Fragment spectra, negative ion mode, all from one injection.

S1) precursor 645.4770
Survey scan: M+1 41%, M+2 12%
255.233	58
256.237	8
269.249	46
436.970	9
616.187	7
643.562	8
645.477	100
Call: Ion formula probably C36H69O7S-. A better scan would help confirm this. Confidence 0.70. Retention 10.6 min.
Fragment ions: 255.233: C16H31O2-; 269.249: C17H33O2-; 645.477: precursor

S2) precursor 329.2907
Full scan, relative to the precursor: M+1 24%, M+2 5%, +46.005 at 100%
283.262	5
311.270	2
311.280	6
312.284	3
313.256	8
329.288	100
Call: Ion formula probably C19H38NO3-. The selected precursor is its M+1 isotope peak. Retention 10.6 min.

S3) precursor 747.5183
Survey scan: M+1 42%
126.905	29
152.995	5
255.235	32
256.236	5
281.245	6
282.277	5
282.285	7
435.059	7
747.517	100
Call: The ion is C40H76O10P-. A better scan would help confirm this. Retention 10.8 min.

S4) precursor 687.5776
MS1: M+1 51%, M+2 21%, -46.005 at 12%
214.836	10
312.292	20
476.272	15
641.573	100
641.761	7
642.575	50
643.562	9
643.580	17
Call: Likely inorganic or metal-containing ion. Confidence 0.80. Retention 10.7 min.

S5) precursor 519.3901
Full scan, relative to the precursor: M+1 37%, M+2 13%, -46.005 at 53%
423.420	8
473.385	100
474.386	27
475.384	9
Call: Ion formula probably C28H55O8-. A better scan would help confirm this. Confidence 0.84. Retention 10.7 min.
Fragment ions: 473.385: C27H53O6- (CH2O2 lost)

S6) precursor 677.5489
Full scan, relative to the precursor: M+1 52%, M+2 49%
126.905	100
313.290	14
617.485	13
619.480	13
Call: Likely inorganic or metal-containing ion. A better scan would help confirm this. Confidence 0.78. Retention 10.7 min.

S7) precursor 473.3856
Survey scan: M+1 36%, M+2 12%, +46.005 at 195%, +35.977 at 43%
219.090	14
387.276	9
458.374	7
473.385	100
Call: The ion is C27H53O6-. A better scan would help confirm this. Retention 10.6 min.

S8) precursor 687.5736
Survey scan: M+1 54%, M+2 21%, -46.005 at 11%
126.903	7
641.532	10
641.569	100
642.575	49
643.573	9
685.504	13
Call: Likely inorganic or metal-containing ion. Confidence 0.80. Retention 10.7 min.

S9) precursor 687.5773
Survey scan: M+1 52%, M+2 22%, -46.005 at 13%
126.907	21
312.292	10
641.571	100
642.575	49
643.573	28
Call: Likely inorganic or metal-containing ion. Confidence 0.80. Retention 10.6 min.

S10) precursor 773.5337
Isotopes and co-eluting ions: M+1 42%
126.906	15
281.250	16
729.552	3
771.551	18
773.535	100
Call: Ion formula probably C42H78O10P-. Retention 10.8 min.

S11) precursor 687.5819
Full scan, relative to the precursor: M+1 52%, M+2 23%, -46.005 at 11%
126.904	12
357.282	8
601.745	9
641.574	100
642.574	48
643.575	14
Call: Likely inorganic or metal-containing ion. Confidence 0.80. Retention 10.6 min.

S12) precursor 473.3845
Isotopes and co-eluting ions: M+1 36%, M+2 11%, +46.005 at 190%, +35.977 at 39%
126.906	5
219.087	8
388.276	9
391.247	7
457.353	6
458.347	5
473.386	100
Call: The ion is C27H53O6-. A better scan would help confirm this. Retention 10.7 min.

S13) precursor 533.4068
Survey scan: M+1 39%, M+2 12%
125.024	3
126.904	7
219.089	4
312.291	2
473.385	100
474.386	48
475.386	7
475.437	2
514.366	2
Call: Ion formula probably C29H57O8-. This ion alone may not settle the call. Confidence 0.59. Retention 10.6 min.
Fragment ions: 473.385: C27H53O6- (C2H4O2 lost)

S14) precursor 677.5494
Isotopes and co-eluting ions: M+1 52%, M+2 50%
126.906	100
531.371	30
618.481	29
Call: Ion formula probably C39H78ClO6-. This ion alone may not settle the call. Much of the strong signal is not assigned to this ion. Retention 10.8 min.

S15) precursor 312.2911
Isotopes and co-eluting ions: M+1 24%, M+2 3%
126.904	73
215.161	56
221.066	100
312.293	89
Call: The ion is C19H38NO2-. A better scan would help confirm this. Much of the strong signal is not assigned to this ion. Retention 10.8 min.

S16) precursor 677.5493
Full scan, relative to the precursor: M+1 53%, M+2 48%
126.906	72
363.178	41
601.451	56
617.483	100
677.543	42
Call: Likely inorganic or metal-containing ion. A better scan would help confirm this. Confidence 0.78. Retention 10.9 min.

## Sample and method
Organism: Asparagopsis taxiformis
Acquired on: Bruker timsTOF
Study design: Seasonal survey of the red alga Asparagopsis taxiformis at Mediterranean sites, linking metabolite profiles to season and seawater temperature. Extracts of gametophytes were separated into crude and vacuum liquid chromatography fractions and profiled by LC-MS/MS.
Time: Fall
Material: gametophyte thalli
Sampling year: 2021
Sample: fractiontype: H'
Title: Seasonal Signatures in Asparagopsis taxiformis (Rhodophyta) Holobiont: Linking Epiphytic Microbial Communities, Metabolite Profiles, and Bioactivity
